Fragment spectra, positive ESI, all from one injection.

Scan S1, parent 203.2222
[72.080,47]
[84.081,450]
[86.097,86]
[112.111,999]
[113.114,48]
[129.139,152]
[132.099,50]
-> [M+H]+ of C10H26N4, probably Spermine, NCCCNCCCCNCCCN. Much of the strong signal is not assigned to this ion. Retention 0.6 min.

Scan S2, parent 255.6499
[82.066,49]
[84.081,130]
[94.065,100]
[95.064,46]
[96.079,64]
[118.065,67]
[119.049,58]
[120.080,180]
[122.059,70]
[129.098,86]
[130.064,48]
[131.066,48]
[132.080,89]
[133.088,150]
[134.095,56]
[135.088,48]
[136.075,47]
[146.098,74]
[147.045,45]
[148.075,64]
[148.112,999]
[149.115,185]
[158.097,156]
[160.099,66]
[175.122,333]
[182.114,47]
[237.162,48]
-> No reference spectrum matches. No confident formula. Retention 0.7 min.

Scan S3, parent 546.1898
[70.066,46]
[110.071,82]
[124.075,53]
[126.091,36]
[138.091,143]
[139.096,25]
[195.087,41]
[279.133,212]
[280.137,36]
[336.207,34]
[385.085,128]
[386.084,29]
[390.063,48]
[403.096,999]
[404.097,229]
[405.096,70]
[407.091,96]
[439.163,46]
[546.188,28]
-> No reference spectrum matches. No confident formula. Low-mass fragments fit 138.091 C8H12NO+, 110.071 C5H8N3+. Retention 2.9 min.

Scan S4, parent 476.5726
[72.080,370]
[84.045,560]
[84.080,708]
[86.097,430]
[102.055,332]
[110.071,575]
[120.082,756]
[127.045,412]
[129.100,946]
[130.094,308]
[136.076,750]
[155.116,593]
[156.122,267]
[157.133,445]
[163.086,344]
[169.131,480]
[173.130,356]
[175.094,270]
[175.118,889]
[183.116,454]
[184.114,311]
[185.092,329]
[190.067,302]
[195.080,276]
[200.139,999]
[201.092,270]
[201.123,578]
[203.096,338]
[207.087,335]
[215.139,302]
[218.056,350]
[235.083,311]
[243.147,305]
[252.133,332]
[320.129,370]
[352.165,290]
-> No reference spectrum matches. No confident formula. Low-mass fragments fit 157.133 C8H17N2O+, 102.055 C4H8NO2+, 84.080 C5H10N+, 84.045 C4H6NO+, 72.080 C4H10N+. Possible markers: 84.080 (lysine or pipecolate immonium), 84.045 (glutamate or glutamine fragment). Retention 3.0 min.

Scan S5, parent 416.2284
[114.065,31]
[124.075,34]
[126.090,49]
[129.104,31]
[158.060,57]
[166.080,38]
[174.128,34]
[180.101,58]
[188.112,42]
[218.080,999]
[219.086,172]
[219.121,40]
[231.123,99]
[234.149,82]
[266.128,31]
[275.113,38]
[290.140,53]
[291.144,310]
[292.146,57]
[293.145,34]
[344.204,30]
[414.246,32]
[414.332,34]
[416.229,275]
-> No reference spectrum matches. No confident formula. Retention 3.9 min.

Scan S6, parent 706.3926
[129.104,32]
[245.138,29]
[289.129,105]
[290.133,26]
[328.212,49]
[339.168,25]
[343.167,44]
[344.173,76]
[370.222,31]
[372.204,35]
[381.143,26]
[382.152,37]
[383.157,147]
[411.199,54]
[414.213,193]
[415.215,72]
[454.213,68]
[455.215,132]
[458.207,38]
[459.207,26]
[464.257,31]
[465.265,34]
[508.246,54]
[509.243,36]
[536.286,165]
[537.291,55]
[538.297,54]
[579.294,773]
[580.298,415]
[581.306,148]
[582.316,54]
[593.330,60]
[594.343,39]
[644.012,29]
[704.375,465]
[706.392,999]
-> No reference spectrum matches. Formula candidates: C41H56NO9+ (score 0.11, explains 96%). Retention 4.5 min.

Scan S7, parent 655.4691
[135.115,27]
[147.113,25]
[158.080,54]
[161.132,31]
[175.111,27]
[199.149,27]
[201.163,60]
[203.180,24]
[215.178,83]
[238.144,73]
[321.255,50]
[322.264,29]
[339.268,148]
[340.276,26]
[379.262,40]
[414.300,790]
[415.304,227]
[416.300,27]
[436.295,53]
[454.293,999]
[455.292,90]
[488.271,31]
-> Ion formula probably C39H63N2O6+. Another ion of the same compound would help confirm this. Retention 8.1 min.
Annotated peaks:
- 158.080 = C7H12NO3+
- 201.163 = C15H21+
- 215.178 = C16H23+
- 238.144 = C13H20NO3+
- 321.255 = C24H33+
- 339.268 = C24H35O+
- 414.300 = C26H40NO3+
- 454.293 = C28H40NO4+

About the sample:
Sample origin: Homo sapiens
Mass spectrometer: maXis
Preparation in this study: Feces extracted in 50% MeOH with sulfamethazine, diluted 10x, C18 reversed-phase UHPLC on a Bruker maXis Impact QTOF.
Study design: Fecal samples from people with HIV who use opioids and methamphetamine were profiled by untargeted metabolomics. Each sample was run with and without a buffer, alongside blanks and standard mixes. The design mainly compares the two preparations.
Sample: clinical group: HIV infection with opioid and methamphetamine addiction; treatment: with buffer; method: C18 RP-UHPLC, Bruker maXis Impact; material: feces; extract: 50% methanol
Project: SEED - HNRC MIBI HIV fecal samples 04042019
Tags: CMI, SEED, HIV, fecal, Human
MassIVE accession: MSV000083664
